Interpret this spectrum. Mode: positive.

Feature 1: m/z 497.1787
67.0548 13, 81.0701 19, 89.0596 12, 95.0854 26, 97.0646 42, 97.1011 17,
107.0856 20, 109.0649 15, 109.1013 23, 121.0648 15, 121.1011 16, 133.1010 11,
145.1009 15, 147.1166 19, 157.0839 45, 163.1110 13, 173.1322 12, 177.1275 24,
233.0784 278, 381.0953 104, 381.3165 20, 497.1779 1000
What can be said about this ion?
Ion formula probably C25H30NaO9+. This scan alone may not settle the call. Retention time: 324 s.
Peak formulas, by exact mass: 497.1779 precursor; 381.0953 C19H18NaO7+; 233.0784 C11H14NaO4+; 177.1275 C12H17O+; 173.1322 C13H17+; 163.1110 C11H15O+; 157.0839 C6H14NaO3+; 147.1166 C11H15+; 145.1009 C11H13+; 133.1010 C10H13+; 121.1011 C9H13+; 121.0648 C8H9O+; 109.1013 C8H13+; 109.0649 C7H9O+; 107.0856 C8H11+; 97.1011 C7H13+; 97.0646 C6H9O+; 95.0854 C7H11+; 89.0596 C4H9O2+; 81.0701 C6H9+; 67.0548 C5H7+

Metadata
Source given for the study: environmental samples
Instrument: Q Exactive
This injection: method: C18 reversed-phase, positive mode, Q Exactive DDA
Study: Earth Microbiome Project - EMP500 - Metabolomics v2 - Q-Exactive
